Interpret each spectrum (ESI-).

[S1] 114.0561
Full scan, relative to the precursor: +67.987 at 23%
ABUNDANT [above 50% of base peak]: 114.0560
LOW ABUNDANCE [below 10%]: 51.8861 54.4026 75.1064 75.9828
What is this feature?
Tentative composition C5H8NO2-. This scan alone may not settle the call. It comes off at 0.8 min. Energy setting: 40.

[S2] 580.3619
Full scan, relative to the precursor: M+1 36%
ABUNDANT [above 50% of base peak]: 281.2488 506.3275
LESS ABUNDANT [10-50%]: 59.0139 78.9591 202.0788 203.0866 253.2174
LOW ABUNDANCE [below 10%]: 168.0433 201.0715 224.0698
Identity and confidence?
Tentatively the lipid LPC 18:1 (C26H52NO7P, [M+CH3COO]-). Confidence 0.57. It comes off at 0.5 min. Energy setting: 40.
Peak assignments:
281.2488 = C18H33O2-
253.2174 = C16H29O2-
224.0698 = C7H15NO5P-
78.9591 = O3P-
59.0139 = C2H3O2-

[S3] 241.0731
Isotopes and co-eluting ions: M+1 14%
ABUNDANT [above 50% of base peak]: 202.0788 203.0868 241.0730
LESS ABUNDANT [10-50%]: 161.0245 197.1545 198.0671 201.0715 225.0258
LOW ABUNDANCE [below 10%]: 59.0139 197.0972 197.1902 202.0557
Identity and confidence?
Mass differences fit HNCO to 198.0671. Low-mass fragments fit 59.0139 C2H3O2-. It comes off at 0.5 min. Energy setting: 40.

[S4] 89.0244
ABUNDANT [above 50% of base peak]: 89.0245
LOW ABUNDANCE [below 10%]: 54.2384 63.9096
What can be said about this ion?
Tentative composition C3H5O3-. Possibly formed in the source. It comes off at 0.7 min. Energy setting: 30.

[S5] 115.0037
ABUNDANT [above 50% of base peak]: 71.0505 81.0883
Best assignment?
Composition C4H3O4-; not identified further. This scan alone may not settle the call. It comes off at 0.6 min. Energy setting: 10.

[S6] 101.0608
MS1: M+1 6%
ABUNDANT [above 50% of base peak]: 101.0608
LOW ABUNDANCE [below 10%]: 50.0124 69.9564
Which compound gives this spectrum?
Composition C5H9O2-; not identified further. This scan alone may not settle the call. It comes off at 0.8 min. Energy setting: 50.

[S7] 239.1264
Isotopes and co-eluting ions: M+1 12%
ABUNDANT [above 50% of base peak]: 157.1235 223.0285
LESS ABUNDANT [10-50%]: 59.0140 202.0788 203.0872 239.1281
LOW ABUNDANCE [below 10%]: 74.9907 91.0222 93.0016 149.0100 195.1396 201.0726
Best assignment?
Composition C11H20NaO4-; not identified further. Another ion of the same compound would help confirm this. Some main peaks are unassigned, so the spectrum may be mixed. It comes off at 0.5 min. Energy setting: 40.

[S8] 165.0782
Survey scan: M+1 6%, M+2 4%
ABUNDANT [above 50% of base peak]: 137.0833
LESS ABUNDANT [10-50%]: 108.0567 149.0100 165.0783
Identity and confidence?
Tentatively 4-amino-5-formamidomethyl-2-methylpyrimidine, Cc1ncc(CNC=O)c(N)n1 (C7H10N4O, [M-H]-). Confidence 0.51. It comes off at 0.9 min. Energy setting: 40.
Possible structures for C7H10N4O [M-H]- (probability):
4-amino-5-formamidomethyl-2-methylpyrimidine, Cc1ncc(CNC=O)c(N)n1 (0.51)
none of these (0.49)
Peak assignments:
165.0783 = precursor
137.0833 = C6H9N4- (loss of CO)
108.0567 = C5H6N3- (loss of C2H3NO)

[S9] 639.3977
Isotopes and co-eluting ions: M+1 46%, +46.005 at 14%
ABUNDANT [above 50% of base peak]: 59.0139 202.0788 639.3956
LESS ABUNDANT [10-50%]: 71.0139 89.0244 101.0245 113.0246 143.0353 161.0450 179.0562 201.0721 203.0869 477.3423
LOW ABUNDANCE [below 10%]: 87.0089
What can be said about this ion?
Low-mass fragments fit 143.0353 C6H7O4-, 113.0246 C5H5O3-, 101.0245 C4H5O3-, 89.0244 C3H5O3-, 87.0089 C3H3O3-, 71.0139 C3H3O2-, 59.0139 C2H3O2-. Possible markers: 113.0246 (hexuronic acid or hexose fragment), 89.0244 (lactate). It comes off at 0.6 min. Energy setting: 30.

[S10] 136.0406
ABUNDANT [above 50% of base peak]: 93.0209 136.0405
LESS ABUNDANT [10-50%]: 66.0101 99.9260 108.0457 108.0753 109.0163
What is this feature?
C7H6NO2-; most likely C7H7NO2 as [M-H]-. No structure assigned. It comes off at 0.5 min. Energy setting: 30.

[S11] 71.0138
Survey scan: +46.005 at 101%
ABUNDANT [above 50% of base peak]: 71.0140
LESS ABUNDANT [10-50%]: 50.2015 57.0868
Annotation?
Composition C3H3O2-; not identified further. Another ion of the same compound would help confirm this. It comes off at 0.9 min. Energy setting: 30.

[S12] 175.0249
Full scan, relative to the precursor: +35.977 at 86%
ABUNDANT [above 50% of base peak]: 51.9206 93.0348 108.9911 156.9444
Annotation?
Tentative composition C6H7O6-. Some main peaks are unassigned, so the spectrum may be mixed. It comes off at 0.6 min. Energy setting: 30.

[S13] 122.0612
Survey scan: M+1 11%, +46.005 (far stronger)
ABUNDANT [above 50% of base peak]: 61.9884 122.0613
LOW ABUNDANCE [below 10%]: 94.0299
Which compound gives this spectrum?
Tentative composition C7H8NO-. Another ion of the same compound would help confirm this. It comes off at 1.0 min. Energy setting: 40.

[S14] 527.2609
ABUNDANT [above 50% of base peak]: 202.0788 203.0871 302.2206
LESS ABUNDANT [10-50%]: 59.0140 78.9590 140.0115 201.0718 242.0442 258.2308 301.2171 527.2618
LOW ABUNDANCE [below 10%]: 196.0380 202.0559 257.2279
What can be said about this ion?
C26H41NO8P-; most likely C26H42NO8P as [M-H]-. No structure assigned. What was isolated is the M+1 isotope of that ion. Confidence 0.77. It comes off at 0.5 min. Energy setting: 40.

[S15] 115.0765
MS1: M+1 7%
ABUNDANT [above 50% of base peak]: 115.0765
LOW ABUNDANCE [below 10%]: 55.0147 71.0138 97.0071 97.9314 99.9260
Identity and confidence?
C6H11O2-; most likely C6H12O2 as [M-H]-. No structure assigned. It comes off at 0.8 min. Energy setting: 40.

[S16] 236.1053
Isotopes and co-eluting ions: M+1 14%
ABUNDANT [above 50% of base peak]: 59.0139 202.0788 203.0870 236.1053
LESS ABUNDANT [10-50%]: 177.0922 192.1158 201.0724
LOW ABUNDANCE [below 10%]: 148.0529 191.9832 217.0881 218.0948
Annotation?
Mass differences fit H2O to 218.0948, CO2 to 192.1158. Low-mass fragments fit 59.0139 C2H3O2-. It comes off at 0.5 min. Energy setting: 40.

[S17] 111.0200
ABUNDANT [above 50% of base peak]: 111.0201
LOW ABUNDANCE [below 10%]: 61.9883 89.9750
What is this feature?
Tentative composition C4H3N2O2-. Another ion of the same compound would help confirm this. It comes off at 0.8 min. Energy setting: 30.

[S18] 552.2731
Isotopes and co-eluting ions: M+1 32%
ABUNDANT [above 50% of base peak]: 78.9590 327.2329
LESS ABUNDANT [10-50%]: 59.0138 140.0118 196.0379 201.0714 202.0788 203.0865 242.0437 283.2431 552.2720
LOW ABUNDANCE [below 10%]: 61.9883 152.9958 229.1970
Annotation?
Formula candidates: C28H43NO8P- 0.84. Top candidate: [M-H]- of C28H44NO8P. If C28H43NO8P-: fragments: 327.2329 C22H31O2-, 283.2431 C21H31-, 242.0437 C6H13NO7P-, 229.1970 C17H25-, 196.0379 C5H11NO5P-, 152.9958 C3H6O5P-, 140.0118 C2H7NO4P-, 78.9590 O3P-, 59.0138 C2H3O2-. It comes off at 0.5 min. Energy setting: 40.

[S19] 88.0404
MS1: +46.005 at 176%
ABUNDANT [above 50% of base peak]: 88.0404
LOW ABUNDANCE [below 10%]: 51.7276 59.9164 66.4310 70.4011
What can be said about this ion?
Tentative composition C3H6NO2-. This scan alone may not settle the call. It comes off at 0.9 min. Energy setting: 40.

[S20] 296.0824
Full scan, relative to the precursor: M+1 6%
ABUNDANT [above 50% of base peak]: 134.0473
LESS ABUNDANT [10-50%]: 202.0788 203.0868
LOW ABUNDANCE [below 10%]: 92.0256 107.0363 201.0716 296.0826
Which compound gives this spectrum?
[M-H]- of C11H15N5O3S; probably 5'-methylthioadenosine, CSCC1OC(n2cnc3c(N)ncnc32)C(O)C1O or a near isomer. Confidence 0.79. It comes off at 0.6 min. Energy setting: 50.
Possible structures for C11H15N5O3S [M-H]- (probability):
5'-methylthioadenosine, CSCC1OC(n2cnc3c(N)ncnc32)C(O)C1O (0.38)
none of these (0.62)
Peak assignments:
296.0826 = precursor
134.0473 = C5H4N5-
107.0363 = C4H3N4-
92.0256 = C4H2N3-

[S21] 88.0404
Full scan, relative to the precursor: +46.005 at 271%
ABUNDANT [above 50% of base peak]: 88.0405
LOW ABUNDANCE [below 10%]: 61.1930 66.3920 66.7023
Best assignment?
Tentative composition C3H6NO2-. This scan alone may not settle the call. It comes off at 0.6 min. Energy setting: 40.

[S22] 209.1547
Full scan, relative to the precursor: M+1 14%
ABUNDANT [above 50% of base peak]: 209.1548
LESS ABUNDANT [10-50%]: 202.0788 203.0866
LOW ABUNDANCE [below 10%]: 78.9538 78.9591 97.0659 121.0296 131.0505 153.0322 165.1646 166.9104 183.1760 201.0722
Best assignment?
Composition C13H21O2-; not identified further. Possibly formed in the source. It comes off at 0.5 min. Energy setting: 40.

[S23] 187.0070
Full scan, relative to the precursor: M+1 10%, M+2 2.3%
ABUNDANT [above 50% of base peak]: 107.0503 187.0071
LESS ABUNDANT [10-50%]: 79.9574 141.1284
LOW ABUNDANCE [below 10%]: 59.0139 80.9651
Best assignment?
Likely p-Cresol sulfate, Cc1ccc(OS(=O)(=O)O)cc1 (C7H8O4S, [M-H]-). Likely class: Organic sulfuric acids and derivatives. Confidence 0.72. It comes off at 0.5 min. Energy setting: 40.
Possible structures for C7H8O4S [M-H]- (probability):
p-Cresol sulfate, Cc1ccc(OS(=O)(=O)O)cc1 (0.72)
o-cresol sulfate, Cc1ccccc1OS(=O)(=O)O (0.05)
none of these (0.23)
Peak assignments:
187.0071 = precursor
107.0503 = C7H7O- (piece *Oc1ccc(C)cc1)
80.9651 = HO3S-
59.0139 = C2H3O2-

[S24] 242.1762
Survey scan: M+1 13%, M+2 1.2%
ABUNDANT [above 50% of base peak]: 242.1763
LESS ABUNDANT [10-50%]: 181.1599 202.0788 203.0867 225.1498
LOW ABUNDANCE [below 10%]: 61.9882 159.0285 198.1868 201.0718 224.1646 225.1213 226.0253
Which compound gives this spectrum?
C13H24NO3-; most likely C13H25NO3 as [M-H]-. No structure assigned. It comes off at 0.6 min. Energy setting: 40.

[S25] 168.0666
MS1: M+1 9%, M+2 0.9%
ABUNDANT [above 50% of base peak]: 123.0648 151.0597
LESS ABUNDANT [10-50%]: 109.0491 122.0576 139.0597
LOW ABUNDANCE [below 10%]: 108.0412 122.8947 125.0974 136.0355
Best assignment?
Tentative composition C8H10NO3-. Some main peaks are unassigned, so the spectrum may be mixed. It comes off at 1.0 min. Energy setting: 40.

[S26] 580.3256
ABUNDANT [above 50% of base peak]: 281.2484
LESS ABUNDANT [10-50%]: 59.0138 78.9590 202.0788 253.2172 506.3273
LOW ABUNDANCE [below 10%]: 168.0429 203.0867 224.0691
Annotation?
C27H51NO10P-; most likely C26H50NO8P as [M+HCOO]-. No structure assigned. Likely class: Glycerophospholipids. This scan alone may not settle the call. Confidence 0.80. The spectrum may be mixed. It comes off at 0.5 min. Energy setting: 40.
Peak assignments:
281.2484 = C18H33O2-
253.2172 = C16H29O2-
224.0691 = C7H15NO5P-
168.0429 = C4H11NO4P-
78.9590 = O3P-
59.0138 = C2H3O2-

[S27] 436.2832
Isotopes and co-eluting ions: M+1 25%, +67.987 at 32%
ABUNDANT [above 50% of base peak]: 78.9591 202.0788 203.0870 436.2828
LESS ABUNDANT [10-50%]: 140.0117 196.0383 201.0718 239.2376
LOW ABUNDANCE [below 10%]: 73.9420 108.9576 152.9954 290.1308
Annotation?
Tentatively the lipid LPE O-16:1 (C21H44NO6P, [M-H]-). Confidence 0.60. It comes off at 0.7 min. Energy setting: 40.
Peak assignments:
436.2828 = precursor
239.2376 = C16H31O-
196.0383 = C5H11NO5P-
152.9954 = C3H6O5P-
140.0117 = C2H7NO4P-
78.9591 = O3P-

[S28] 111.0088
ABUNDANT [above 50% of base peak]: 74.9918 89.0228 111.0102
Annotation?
Tentative composition C5H3O3-. Possibly formed in the source. It comes off at 0.5 min. Energy setting: 30.

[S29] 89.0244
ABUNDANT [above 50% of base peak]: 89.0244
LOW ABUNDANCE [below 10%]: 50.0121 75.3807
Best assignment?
Composition C3H5O3-; not identified further. This scan alone may not settle the call. It comes off at 0.8 min. Energy setting: 30.

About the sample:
MS platform: Thermo Orbitrap Exploris 120
Sample metadata: run type: pooled QC; material: Tumor cells; chromatography: HILIC; Atlantis Premier BEH Z-HILIC Column (2.1 × 100 mm, 1.7 μm)
Data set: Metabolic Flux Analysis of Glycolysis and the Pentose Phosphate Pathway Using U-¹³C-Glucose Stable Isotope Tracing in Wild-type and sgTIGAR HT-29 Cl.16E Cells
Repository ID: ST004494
